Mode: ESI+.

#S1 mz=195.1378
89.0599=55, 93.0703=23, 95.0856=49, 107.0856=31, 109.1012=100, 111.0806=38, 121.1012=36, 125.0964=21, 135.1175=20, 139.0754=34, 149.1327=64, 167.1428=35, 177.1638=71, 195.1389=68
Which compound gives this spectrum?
Likely formula C12H18O2 ([M+H]+, ion C12H19O2+). RT = 5.3 min.
Assigned peaks: m/z 195.1389 precursor; m/z 167.1428 C11H19O+; m/z 149.1327 C11H17+; m/z 139.0754 C8H11O2+; m/z 135.1175 C10H15+; m/z 125.0964 C8H13O+; m/z 121.1012 C9H13+; m/z 111.0806 C7H11O+; m/z 109.1012 C8H13+; m/z 107.0856 C8H11+; m/z 95.0856 C7H11+; m/z 93.0703 C7H9+

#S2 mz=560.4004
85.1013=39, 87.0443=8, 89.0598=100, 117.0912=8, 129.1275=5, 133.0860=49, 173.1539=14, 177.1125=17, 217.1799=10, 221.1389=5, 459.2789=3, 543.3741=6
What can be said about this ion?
Tentatively CCCCCCOCCOCCOCCOCCOCCOCCOCCOCCOCCOCCO (C26H54O11, [M+NH4]+). Class: Organooxygen compounds. RT = 5.2 min.
Assigned peaks: m/z 543.3741 C26H55O11+; m/z 221.1389 C10H21O5+; m/z 217.1799 C12H25O3+; m/z 177.1125 C8H17O4+; m/z 173.1539 C10H21O2+; m/z 129.1275 C8H17O+; m/z 117.0912 C6H13O2+; m/z 89.0598 C4H9O2+; m/z 87.0443 C4H7O2+; m/z 85.1013 C6H13+
Ranked candidates for C26H54O11 [M+NH4]+: 52% CCCCCCOCCOCCOCCOCCOCCOCCOCCOCCOCCOCCO; 3% CCC(C)CCOCCOCCOCCOCCOCCOCCOCCOCCOCCOCCO (in silico); 45% something else

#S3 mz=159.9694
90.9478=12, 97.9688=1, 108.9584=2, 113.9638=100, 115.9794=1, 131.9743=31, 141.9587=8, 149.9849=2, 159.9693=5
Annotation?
Reads as inorganic or metal-containing ion. RT = 1.7 min

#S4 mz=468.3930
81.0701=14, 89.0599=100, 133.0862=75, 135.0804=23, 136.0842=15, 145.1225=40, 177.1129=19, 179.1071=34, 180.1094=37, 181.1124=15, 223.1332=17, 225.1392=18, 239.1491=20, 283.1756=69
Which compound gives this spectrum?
By mass alone: 145.1225 C8H17O2+, 135.0804 C9H11O+, 89.0599 C4H9O2+, 81.0701 C6H9+. RT = 5.2 min

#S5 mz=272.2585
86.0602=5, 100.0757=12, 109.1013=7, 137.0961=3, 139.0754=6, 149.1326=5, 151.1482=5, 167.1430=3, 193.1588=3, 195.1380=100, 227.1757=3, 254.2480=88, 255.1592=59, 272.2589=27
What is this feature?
Ion formula probably C16H34NO2+. Much of the strong signal is not assigned to this ion. RT = 5.2 min

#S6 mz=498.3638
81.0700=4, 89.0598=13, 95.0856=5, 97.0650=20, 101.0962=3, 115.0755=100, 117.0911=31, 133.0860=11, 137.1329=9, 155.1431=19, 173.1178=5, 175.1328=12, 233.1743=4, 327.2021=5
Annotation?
Likely formula C24H48O9 ([M+NH4]+, ion C24H52NO9+). RT = 5.2 min.
Assigned peaks: m/z 327.2021 C14H31O8+; m/z 175.1328 C9H19O3+; m/z 173.1178 C9H17O3+; m/z 155.1431 C10H19O+; m/z 137.1329 C10H17+; m/z 117.0911 C6H13O2+; m/z 115.0755 C6H11O2+; m/z 97.0650 C6H9O+; m/z 95.0856 C7H11+; m/z 89.0598 C4H9O2+

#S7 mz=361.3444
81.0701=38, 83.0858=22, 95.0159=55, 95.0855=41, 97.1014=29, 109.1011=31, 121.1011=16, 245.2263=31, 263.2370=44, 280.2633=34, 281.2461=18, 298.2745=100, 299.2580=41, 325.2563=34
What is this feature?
By mass alone: 121.1011 C9H13+, 109.1011 C8H13+, 97.1014 C7H13+, 95.0855 C7H11+, 83.0858 C6H11+, 81.0701 C6H9+. RT = 5.6 min

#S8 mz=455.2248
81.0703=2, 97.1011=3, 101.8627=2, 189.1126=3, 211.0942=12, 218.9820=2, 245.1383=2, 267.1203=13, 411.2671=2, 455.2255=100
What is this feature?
Ion formula probably C21H36NaO9+. RT = 5.0 min.
Assigned peaks: m/z 455.2255 precursor; m/z 267.1203 C12H20NaO5+; m/z 245.1383 C12H21O5+; m/z 211.0942 C9H16NaO4+; m/z 189.1126 C9H17O4+; m/z 97.1011 C7H13+; m/z 81.0703 C6H9+

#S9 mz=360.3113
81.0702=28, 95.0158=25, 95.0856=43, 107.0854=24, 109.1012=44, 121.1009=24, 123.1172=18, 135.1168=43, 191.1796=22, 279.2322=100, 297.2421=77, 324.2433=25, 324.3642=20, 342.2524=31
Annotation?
Ion formula probably C20H42NO4+. RT = 5.7 min.
Assigned peaks: m/z 297.2421 C18H33O3+; m/z 279.2322 C18H31O2+; m/z 191.1796 C14H23+; m/z 135.1168 C10H15+; m/z 123.1172 C9H15+; m/z 121.1009 C9H13+; m/z 109.1012 C8H13+; m/z 107.0854 C8H11+; m/z 95.0856 C7H11+; m/z 81.0702 C6H9+

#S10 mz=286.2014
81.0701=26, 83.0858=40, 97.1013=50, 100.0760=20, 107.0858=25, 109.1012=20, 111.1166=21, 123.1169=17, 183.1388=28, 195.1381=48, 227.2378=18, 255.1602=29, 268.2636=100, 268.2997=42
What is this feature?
Composition C15H28NO4+; not identified further. RT = 5.3 min.
Assigned peaks: m/z 255.1602 C14H23O4+; m/z 195.1381 C12H19O2+; m/z 183.1388 C11H19O2+; m/z 123.1169 C9H15+; m/z 111.1166 C8H15+; m/z 109.1012 C8H13+; m/z 107.0858 C8H11+; m/z 97.1013 C7H13+; m/z 83.0858 C6H11+; m/z 81.0701 C6H9+

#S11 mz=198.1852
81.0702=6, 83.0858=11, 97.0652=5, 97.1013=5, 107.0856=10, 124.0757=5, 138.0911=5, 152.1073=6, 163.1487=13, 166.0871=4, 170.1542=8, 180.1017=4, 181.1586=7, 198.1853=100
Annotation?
Composition C12H24NO+; not identified further. RT = 4.8 min.
Assigned peaks: m/z 198.1853 precursor; m/z 181.1586 C12H21O+; m/z 170.1542 C10H20NO+; m/z 163.1487 C12H19+; m/z 107.0856 C8H11+; m/z 97.1013 C7H13+; m/z 97.0652 C6H9O+; m/z 83.0858 C6H11+; m/z 81.0702 C6H9+
Ranked candidates: 30% 3-hydroxydodecanamide, CCCCCCCCCC(O)CC(N)=O as [M+H-H2O]+; 3% CCCCC(C)CC(C)C=CC(N)=O as [M+H]+ (in silico); 67% something else

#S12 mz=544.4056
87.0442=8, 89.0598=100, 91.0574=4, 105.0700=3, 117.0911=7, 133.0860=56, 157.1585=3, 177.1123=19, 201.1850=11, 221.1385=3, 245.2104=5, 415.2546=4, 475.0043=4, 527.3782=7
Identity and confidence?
Tentatively CCCCCCCCOCCOCCOCCOCCOCCOCCOCCOCCOCCO (C26H54O10, [M+NH4]+). Class: Organooxygen compounds. RT = 5.7 min.
Assigned peaks: m/z 527.3782 C26H55O10+; m/z 245.2104 C14H29O3+; m/z 201.1850 C12H25O2+; m/z 177.1123 C8H17O4+; m/z 117.0911 C6H13O2+; m/z 89.0598 C4H9O2+; m/z 87.0442 C4H7O2+
Ranked candidates for C26H54O10 [M+NH4]+: 64% CCCCCCCCOCCOCCOCCOCCOCCOCCOCCOCCOCCO; 4% CCCCC(CC)COCCOCCOCCOCCOCCOCCOCCOCCOCCO; 32% something else

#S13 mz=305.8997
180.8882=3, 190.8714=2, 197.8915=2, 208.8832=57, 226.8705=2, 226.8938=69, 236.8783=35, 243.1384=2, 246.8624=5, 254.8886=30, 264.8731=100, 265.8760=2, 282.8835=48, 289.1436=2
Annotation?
Reads as inorganic or metal-containing ion. RT = 1.7 min

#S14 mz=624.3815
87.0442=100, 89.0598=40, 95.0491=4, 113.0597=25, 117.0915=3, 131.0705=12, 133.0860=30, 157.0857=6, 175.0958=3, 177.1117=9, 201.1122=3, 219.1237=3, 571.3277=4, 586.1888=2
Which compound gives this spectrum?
By mass alone: 131.0705 C6H11O3+, 113.0597 C6H9O2+, 89.0598 C4H9O2+, 87.0442 C4H7O2+. RT = 3.0 min

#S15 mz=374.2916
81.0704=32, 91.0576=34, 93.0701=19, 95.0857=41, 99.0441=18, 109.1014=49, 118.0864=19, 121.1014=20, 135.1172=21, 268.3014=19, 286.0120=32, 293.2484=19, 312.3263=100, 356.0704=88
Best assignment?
By mass alone: 135.1172 C10H15+, 121.1014 C9H13+, 118.0864 C5H12NO2+, 109.1014 C8H13+, 99.0441 C5H7O2+, 95.0857 C7H11+, 93.0701 C7H9+, 81.0704 C6H9+. RT = 5.6 min

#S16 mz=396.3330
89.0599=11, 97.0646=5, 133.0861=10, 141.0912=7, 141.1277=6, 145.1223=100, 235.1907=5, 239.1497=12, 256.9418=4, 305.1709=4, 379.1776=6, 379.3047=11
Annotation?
By mass alone: 145.1223 C8H17O2+, 141.1277 C9H17O+, 141.0912 C8H13O2+, 89.0599 C4H9O2+. RT = 4.7 min

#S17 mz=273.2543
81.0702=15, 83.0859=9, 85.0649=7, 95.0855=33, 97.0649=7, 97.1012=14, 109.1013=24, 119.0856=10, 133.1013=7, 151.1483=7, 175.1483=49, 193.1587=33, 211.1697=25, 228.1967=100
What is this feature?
Neutral losses: C2H7N to 228.1967. By mass alone: 151.1483 C11H19+, 109.1013 C8H13+, 97.1012 C7H13+, 95.0855 C7H11+, 85.0649 C5H9O+, 83.0859 C6H11+, 81.0702 C6H9+. RT = 5.1 min

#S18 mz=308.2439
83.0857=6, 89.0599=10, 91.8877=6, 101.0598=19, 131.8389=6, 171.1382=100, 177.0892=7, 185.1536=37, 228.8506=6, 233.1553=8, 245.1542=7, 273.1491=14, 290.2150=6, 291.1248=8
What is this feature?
By mass alone: 101.0598 C5H9O2+, 89.0599 C4H9O2+, 83.0857 C6H11+. RT = 5.4 min

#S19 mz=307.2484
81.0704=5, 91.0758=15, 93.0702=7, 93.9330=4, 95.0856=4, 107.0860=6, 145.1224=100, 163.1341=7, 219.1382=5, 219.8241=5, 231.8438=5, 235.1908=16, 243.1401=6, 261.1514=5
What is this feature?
Likely formula C16H34O5 ([M+H]+, ion C16H35O5+). RT = 4.0 min.
Assigned peaks: m/z 235.1908 C12H27O4+; m/z 145.1224 C8H17O2+; m/z 107.0860 C8H11+; m/z 95.0856 C7H11+; m/z 93.0702 C7H9+; m/z 91.0758 C4H11O2+; m/z 81.0704 C6H9+
Ranked candidates for C16H34O5 [M+H]+: 13% 4-[4-[4-(4-hydroxybutoxy)butoxy]butoxy]butan-1-ol, OCCCCOCCCCOCCCCOCCCCO; 87% something else

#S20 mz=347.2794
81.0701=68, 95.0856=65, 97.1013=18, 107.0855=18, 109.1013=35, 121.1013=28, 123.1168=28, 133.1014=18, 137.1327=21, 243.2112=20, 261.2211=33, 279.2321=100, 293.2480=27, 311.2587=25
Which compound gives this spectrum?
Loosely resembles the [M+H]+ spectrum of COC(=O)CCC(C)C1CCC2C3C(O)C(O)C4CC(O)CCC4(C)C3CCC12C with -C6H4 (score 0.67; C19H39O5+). Ranked ion formulas (unconfirmed): C19H39O5+ (score 0.88, explains 100%). If right, neutral C19H38O5, [M+H]+. Under C19H39O5+: main product ions: 311.2587 C19H35O3+, 293.2480 C19H33O2+, 279.2321 C18H31O2+, 261.2211 C18H29O+, 243.2112 C18H27+, 137.1327 C10H17+, 123.1168 C9H15+, 121.1013 C9H13+, 109.1013 C8H13+, 107.0855 C8H11+, 97.1013 C7H13+, 95.0856 C7H11+, 81.0701 C6H9+. Neutral losses: 2 H2O to 311.2587, 3 H2O to 293.2480. RT = 5.6 min

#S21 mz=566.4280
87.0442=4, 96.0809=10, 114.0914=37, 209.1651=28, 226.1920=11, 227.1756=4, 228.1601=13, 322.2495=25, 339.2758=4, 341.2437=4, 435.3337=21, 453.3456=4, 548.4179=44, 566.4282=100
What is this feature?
Tentatively O=C1CCCCCNC(=O)CCCCCNC(=O)CCCCCNC(=O)CCCCCNC(=O)CCCCCN1 (C30H55N5O5, [M+H]+). RT = 3.2 min.
Assigned peaks: m/z 566.4282 precursor; m/z 548.4179 C30H54N5O4+; m/z 435.3337 C24H43N4O3+; m/z 341.2437 C18H33N2O4+; m/z 339.2758 C18H35N4O2+; m/z 322.2495 C18H32N3O2+; m/z 228.1601 C12H22NO3+; m/z 227.1756 C12H23N2O2+; m/z 226.1920 C12H24N3O+; m/z 209.1651 C12H21N2O+; m/z 114.0914 C6H12NO+; m/z 96.0809 C6H10N+; m/z 87.0442 C4H7O2+
Ranked candidates for C30H55N5O5 [M+H]+: 58% O=C1CCCCCNC(=O)CCCCCNC(=O)CCCCCNC(=O)CCCCCNC(=O)CCCCCN1; 42% something else

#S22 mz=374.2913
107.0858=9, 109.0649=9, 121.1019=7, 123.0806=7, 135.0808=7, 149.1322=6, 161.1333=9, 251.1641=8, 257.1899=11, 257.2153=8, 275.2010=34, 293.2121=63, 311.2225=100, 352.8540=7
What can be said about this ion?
Ion formula probably C20H40NO5+. RT = 5.1 min.
Assigned peaks: m/z 311.2225 C18H31O4+; m/z 293.2121 C18H29O3+; m/z 275.2010 C18H27O2+; m/z 257.1899 C18H25O+; m/z 161.1333 C12H17+; m/z 149.1322 C11H17+; m/z 135.0808 C9H11O+; m/z 123.0806 C8H11O+; m/z 121.1019 C9H13+; m/z 109.0649 C7H9O+; m/z 107.0858 C8H11+

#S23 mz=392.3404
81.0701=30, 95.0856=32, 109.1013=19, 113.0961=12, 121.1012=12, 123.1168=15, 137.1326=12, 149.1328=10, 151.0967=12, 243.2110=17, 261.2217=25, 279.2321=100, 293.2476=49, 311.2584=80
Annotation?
By mass alone: 151.0967 C6H15O4+, 149.1328 C11H17+, 137.1326 C10H17+, 123.1168 C9H15+, 121.1012 C9H13+, 113.0961 C7H13O+, 109.1013 C8H13+, 95.0856 C7H11+, 81.0701 C6H9+. RT = 5.6 min

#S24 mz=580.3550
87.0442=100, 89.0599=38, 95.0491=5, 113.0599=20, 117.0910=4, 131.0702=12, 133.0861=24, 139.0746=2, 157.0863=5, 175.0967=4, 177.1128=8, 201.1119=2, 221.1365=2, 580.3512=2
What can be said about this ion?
Ion formula probably C24H54NO14+. Class: Organooxygen compounds. RT = 2.9 min.
Assigned peaks: m/z 580.3512 precursor; m/z 177.1128 C8H17O4+; m/z 157.0863 C8H13O3+; m/z 131.0702 C6H11O3+; m/z 117.0910 C6H13O2+; m/z 113.0599 C6H9O2+; m/z 95.0491 C6H7O+; m/z 89.0599 C4H9O2+; m/z 87.0442 C4H7O2+
Ranked candidates for C24H50O14 [M+NH4]+: 20% OCCOCCOCCOCCOCCOCCOCCOCCOCCOCCOCCOCCOO; 4% OCCOCCOCCOCCOCCOCCOOCCOCCOCCOCCOCCOCCO; 76% something else

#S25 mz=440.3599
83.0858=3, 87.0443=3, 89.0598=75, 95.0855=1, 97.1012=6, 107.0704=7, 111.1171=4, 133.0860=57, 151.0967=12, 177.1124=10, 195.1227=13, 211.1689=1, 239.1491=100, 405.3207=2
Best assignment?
Likely formula C22H46O7 ([M+NH4]+, ion C22H50NO7+). RT = 5.4 min.
Assigned peaks: m/z 239.1491 C10H23O6+; m/z 195.1227 C8H19O5+; m/z 177.1124 C8H17O4+; m/z 151.0967 C6H15O4+; m/z 107.0704 C4H11O3+; m/z 97.1012 C7H13+; m/z 89.0598 C4H9O2+
Ranked candidates for C22H46O7 [M+NH4]+: 21% OCCCCCCCCCCCCOCCOCCOCCOCCOCCO; 5% CCCCCCCCCCC(O)COCCOCCOCCOCCOCCO; 74% something else

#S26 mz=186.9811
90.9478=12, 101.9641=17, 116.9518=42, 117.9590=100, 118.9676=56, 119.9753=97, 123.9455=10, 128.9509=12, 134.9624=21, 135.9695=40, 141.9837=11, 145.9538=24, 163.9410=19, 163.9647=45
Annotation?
Reads as inorganic or metal-containing ion. RT = 1.6 min

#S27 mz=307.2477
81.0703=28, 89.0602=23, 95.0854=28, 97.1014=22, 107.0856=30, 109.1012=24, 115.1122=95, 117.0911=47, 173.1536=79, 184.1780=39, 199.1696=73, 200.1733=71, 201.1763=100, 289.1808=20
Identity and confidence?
Ion formula probably C16H35O5+. RT = 5.6 min.
Assigned peaks: m/z 173.1536 C10H21O2+; m/z 117.0911 C6H13O2+; m/z 115.1122 C7H15O+; m/z 109.1012 C8H13+; m/z 107.0856 C8H11+; m/z 97.1014 C7H13+; m/z 95.0854 C7H11+; m/z 89.0602 C4H9O2+; m/z 81.0703 C6H9+
Ranked candidates for C16H34O5 [M+H]+: 14% 2-[2-[2-(2-butoxypropoxy)propoxy]propoxy]propan-1-ol, CCCCOC(C)COC(C)COC(C)COC(C)CO; 4% CCCCCCCCOCCOCCOCCOCCO; 3% CCCCOCC(C)OCC(C)OCC(C)OCC(C)O; 79% something else

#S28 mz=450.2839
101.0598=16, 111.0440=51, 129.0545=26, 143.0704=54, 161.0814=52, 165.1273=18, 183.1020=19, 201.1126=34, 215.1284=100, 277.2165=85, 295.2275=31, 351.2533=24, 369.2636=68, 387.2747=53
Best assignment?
Ranked ion formulas (unconfirmed): C25H40NO6+ (score 0.35, explains 97%); C23H41NNaO6+ (score 0.08, explains 100%). By mass alone: 143.0704 C7H11O3+, 129.0545 C6H9O3+, 101.0598 C5H9O2+. RT = 5.2 min

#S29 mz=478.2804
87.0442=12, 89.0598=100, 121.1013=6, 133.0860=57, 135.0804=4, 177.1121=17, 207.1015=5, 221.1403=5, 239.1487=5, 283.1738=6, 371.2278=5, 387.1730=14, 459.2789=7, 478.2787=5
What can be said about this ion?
By mass alone: 121.1013 C9H13+, 89.0598 C4H9O2+, 87.0442 C4H7O2+. RT = 5.6 min

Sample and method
Instrument: Q Exactive
Study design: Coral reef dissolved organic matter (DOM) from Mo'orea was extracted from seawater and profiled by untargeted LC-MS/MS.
Run type: blank
Method: Q Exactive LC-MS/MS, PPL extract
Dataset: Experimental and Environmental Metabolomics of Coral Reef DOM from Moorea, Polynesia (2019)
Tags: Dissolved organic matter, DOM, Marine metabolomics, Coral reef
